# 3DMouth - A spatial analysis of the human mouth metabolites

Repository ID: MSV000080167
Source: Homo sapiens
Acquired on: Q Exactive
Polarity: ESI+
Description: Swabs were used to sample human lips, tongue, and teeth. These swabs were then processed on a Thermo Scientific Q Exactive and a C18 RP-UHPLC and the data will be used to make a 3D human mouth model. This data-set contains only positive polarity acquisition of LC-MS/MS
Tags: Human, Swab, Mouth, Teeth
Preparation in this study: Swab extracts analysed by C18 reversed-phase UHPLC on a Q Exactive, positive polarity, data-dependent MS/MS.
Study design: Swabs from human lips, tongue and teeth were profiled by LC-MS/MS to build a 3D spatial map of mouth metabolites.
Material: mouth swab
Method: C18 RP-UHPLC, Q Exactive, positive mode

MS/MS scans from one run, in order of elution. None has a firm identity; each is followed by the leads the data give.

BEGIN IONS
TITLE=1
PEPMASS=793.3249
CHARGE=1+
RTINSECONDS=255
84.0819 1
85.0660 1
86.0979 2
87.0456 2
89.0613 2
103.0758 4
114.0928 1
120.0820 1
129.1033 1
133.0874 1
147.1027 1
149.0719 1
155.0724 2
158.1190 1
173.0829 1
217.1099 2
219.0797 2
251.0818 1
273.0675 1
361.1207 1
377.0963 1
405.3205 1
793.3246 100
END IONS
Small ions: 147.1027 C7H15O3+, 129.1033 C6H13N2O+, 103.0758 C5H11O2+. No formula scored well. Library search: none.

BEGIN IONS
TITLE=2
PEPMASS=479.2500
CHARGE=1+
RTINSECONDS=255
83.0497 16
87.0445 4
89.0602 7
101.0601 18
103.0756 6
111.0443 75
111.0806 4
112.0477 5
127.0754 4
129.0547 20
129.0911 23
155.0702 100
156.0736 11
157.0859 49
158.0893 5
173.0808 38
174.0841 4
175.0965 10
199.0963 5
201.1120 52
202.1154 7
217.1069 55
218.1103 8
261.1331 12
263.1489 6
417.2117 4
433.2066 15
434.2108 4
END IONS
C22H39O11+; most likely C22H38O11 as [M+H]+. No structure assigned.
Fragment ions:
  83.0497 C5H7O+
  87.0445 C4H7O2+
  89.0602 C4H9O2+
  101.0601 C5H9O2+
  103.0756 C5H11O2+
  111.0443 C6H7O2+
  111.0806 C7H11O+
  127.0754 C7H11O2+
  129.0547 C6H9O3+
  129.0911 C7H13O2+
  157.0859 C8H13O3+
  175.0965 C8H15O4+
  199.0963 C10H15O4+
  201.1120 C10H17O4+
  217.1069 C10H17O5+
  261.1331 C12H21O6+
  263.1489 C12H23O6+
  433.2066 C20H33O10+ (loss of C2H6O)
Ranked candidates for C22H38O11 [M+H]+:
  CCOC(=O)CCCCC(=O)OCCOCCOCCOC(=O)CCCCC(=O)OCCO (in silico) (0.07)
  CCOC(=O)CCCCC(=O)OCCOCCOC(=O)CCCCC(=O)OCCOCCO (in silico) (0.03)
  not listed (0.90)

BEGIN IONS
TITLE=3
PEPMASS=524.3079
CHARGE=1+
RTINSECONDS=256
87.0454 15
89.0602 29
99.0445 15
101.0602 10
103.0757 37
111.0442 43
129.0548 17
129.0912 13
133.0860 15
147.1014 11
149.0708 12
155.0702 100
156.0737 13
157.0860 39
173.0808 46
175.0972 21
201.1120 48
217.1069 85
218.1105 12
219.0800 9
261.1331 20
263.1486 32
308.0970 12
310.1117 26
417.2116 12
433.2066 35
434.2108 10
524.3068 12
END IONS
Best ion formula, uncertain: C24H46NO11+.
Fragment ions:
  89.0602 C4H9O2+
  99.0445 C5H7O2+
  101.0602 C5H9O2+
  103.0757 C5H11O2+
  111.0442 C6H7O2+
  129.0548 C6H9O3+
  129.0912 C7H13O2+
  133.0860 C6H13O3+
  147.1014 C7H15O3+
  157.0860 C8H13O3+
  175.0972 C8H15O4+
  201.1120 C10H17O4+
  217.1069 C10H17O5+
  219.0800 C16H11O+
  261.1331 C12H21O6+
  263.1486 C12H23O6+
  308.0970 C11H18NO9+
  524.3068 C24H46NO11+ (precursor)

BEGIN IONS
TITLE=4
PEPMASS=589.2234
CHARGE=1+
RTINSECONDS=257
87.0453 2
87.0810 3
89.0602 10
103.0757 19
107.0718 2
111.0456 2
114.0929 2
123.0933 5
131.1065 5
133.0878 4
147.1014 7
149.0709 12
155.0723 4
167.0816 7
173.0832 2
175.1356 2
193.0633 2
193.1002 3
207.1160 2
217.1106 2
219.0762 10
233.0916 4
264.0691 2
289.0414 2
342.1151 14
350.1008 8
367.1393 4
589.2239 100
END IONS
Small ions: 103.0757 C5H11O2+, 89.0602 C4H9O2+, 87.0810 C5H11O+. No formula scored well. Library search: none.

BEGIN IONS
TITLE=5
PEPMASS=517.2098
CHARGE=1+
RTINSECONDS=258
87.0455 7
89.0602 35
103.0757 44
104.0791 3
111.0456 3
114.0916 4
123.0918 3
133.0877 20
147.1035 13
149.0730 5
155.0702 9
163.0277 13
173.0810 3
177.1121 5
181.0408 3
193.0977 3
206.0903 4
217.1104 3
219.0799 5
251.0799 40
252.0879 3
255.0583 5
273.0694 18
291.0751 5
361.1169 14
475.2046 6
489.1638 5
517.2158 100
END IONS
Small ions: 123.0918 C7H11N2+, 114.0916 C6H12NO+, 103.0757 C5H11O2+, 89.0602 C4H9O2+. No formula scored well. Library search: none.

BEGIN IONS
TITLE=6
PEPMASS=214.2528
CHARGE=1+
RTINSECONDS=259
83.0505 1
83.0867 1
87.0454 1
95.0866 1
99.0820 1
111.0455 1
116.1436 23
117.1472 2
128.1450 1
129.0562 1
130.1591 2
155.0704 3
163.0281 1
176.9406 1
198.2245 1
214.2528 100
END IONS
Best ion formula, uncertain: C14H32N+. A better scan would help confirm this.
Fragment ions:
  116.1436 C7H18N+ (loss of C7H14)
  130.1591 C8H20N+ (loss of C6H12)
  214.2528 C14H32N+ (precursor)

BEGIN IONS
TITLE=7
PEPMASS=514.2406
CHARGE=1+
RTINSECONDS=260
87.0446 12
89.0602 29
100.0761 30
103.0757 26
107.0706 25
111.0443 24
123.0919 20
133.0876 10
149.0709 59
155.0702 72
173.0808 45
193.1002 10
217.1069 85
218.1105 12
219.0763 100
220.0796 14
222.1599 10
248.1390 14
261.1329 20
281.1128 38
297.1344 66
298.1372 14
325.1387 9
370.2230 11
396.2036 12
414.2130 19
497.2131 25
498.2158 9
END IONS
Small ions: 123.0919 C7H11N2+, 111.0443 C6H7O2+, 107.0706 C4H11O3+, 103.0757 C5H11O2+, 100.0761 C5H10NO+, 89.0602 C4H9O2+, 87.0446 C4H7O2+. Tentative formulas, best first: C23H36N3O10+, score 0.45. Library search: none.

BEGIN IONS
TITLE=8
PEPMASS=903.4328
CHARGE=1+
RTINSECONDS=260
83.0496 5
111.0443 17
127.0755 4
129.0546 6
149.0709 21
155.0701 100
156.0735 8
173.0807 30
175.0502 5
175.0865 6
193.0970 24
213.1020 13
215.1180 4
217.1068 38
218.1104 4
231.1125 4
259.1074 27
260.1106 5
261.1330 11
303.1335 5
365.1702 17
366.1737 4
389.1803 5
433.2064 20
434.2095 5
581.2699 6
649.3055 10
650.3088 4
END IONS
Small ions: 111.0443 C6H7O2+, 83.0496 C5H7O+. No formula scored well. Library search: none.

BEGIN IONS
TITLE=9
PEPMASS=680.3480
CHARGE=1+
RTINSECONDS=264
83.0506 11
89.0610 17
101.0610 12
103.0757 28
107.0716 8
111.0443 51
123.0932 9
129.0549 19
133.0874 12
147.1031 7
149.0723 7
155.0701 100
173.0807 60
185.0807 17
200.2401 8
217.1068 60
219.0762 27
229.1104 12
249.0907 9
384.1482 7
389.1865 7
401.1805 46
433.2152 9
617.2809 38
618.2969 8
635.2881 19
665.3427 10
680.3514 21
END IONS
Small ions: 129.0549 C6H9O3+, 111.0443 C6H7O2+, 103.0757 C5H11O2+. No formula scored well. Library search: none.

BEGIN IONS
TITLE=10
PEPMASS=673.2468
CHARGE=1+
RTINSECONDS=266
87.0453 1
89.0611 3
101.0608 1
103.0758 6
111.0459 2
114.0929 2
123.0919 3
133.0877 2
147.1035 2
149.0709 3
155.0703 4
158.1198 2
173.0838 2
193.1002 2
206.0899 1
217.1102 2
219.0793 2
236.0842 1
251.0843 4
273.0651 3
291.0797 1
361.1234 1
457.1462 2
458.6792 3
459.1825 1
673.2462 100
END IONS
Best ion formula, uncertain: C29H46KO15+. This ion alone may not settle the call.

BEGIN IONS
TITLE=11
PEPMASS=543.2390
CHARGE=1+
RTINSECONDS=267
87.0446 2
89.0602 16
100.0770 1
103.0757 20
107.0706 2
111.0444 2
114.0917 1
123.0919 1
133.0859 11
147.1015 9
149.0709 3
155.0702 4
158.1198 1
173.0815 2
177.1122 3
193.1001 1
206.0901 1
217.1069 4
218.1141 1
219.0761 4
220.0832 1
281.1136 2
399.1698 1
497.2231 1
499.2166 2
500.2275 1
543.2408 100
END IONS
C24H40NaO12+; most likely C24H40O12 as [M+Na]+. No structure assigned. This ion alone may not settle the call.
Fragment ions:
  87.0446 C4H7O2+
  89.0602 C4H9O2+
  103.0757 C5H11O2+
  107.0706 C4H11O3+
  111.0444 C6H7O2+
  133.0859 C6H13O3+
  147.1015 C7H15O3+
  177.1122 C8H17O4+
  217.1069 C10H17O5+
  543.2408 C24H40NaO12+ (precursor)

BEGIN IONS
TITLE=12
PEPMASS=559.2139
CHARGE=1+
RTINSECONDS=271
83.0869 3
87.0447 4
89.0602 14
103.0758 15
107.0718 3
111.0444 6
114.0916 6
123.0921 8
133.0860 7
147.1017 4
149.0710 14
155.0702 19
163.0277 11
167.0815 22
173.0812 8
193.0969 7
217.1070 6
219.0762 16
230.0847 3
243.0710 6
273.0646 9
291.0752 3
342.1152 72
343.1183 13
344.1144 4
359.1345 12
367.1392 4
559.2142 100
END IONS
Best ion formula, uncertain: C24H40KO12+. This ion alone may not settle the call.
Fragment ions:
  87.0447 C4H7O2+
  89.0602 C4H9O2+
  103.0758 C5H11O2+
  111.0444 C6H7O2+
  133.0860 C6H13O3+
  147.1017 C7H15O3+
  217.1070 C10H17O5+
  243.0710 C7H15O9+
  359.1345 C16H23O9+
  367.1392 C13H28KO9+
  559.2142 C24H40KO12+ (precursor)

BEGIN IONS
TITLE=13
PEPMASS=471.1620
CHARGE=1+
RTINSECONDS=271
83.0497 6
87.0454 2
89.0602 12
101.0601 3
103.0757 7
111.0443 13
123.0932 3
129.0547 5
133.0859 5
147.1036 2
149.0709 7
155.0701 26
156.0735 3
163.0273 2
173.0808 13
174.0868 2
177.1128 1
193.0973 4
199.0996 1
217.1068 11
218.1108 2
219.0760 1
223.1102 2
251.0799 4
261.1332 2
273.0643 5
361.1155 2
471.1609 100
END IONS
Small ions: 111.0443 C6H7O2+, 103.0757 C5H11O2+, 101.0601 C5H9O2+, 89.0602 C4H9O2+, 83.0497 C5H7O+. Tentative formulas, best first: C20H27N2O11+, score 0.17. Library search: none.

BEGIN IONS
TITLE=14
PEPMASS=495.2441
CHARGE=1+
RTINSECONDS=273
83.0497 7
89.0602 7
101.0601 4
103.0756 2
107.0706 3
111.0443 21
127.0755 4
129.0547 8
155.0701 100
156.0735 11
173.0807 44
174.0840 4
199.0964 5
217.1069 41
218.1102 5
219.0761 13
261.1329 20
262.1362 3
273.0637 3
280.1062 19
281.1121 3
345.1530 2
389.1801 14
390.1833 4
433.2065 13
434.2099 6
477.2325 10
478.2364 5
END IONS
Best ion formula, uncertain: C22H39O12+. This ion alone may not settle the call.
Fragment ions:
  83.0497 C5H7O+
  89.0602 C4H9O2+
  111.0443 C6H7O2+
  127.0755 C7H11O2+
  129.0547 C6H9O3+
  199.0964 C10H15O4+
  217.1069 C10H17O5+
  261.1329 C12H21O6+
  389.1801 C18H29O9+
  433.2065 C20H33O10+ (loss of C2H6O2)
  477.2325 C22H37O11+ (loss of H2O)

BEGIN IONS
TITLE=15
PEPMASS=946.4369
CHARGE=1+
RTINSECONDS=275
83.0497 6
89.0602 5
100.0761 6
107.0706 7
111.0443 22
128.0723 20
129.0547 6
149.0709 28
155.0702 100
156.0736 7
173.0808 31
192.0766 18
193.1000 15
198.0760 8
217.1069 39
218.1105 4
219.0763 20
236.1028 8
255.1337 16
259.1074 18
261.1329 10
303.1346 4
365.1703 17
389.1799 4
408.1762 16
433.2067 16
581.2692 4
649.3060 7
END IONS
Small ions: 111.0443 C6H7O2+, 107.0706 C4H11O3+, 100.0761 C5H10NO+, 83.0497 C5H7O+. No formula scored well. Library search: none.

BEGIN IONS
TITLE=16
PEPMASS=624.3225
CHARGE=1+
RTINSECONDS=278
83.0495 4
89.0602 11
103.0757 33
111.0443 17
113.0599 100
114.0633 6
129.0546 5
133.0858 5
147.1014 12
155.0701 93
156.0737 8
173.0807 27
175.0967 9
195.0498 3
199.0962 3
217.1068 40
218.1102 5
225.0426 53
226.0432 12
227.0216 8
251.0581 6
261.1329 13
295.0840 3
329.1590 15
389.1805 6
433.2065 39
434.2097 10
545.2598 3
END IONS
Small ions: 113.0599 C6H9O2+, 111.0443 C6H7O2+, 103.0757 C5H11O2+, 89.0602 C4H9O2+. No formula scored well. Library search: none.

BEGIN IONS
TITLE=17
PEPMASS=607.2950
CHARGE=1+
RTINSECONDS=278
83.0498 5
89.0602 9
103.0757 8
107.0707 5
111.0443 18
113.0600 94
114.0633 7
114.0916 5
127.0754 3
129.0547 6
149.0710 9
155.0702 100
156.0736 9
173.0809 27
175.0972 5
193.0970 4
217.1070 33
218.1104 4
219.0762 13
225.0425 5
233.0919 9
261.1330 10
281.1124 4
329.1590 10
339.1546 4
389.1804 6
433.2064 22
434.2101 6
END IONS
Small ions: 114.0916 C6H12NO+, 113.0600 C6H9O2+, 111.0443 C6H7O2+, 107.0707 C4H11O3+, 103.0757 C5H11O2+, 89.0602 C4H9O2+, 83.0498 C5H7O+. No formula scored well. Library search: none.

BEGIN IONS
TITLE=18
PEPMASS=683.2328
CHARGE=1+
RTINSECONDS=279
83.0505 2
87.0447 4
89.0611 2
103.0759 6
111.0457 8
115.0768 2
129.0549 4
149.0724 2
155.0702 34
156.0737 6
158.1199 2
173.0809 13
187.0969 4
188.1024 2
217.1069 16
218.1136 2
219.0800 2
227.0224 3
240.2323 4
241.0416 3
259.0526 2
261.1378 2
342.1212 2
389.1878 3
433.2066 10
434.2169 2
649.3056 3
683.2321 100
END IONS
Small ions: 129.0549 C6H9O3+, 103.0759 C5H11O2+, 87.0447 C4H7O2+. No formula scored well. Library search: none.

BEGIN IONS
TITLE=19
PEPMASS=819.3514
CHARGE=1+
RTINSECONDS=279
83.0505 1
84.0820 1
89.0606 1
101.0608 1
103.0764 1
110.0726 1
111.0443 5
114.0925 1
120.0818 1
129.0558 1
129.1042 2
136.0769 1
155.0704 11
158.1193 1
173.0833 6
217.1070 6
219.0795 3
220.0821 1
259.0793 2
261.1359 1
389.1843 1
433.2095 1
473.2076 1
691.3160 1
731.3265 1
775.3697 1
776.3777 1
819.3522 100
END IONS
Small ions: 120.0818 C8H10N+, 111.0443 C6H7O2+, 89.0606 C4H9O2+. No formula scored well. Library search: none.
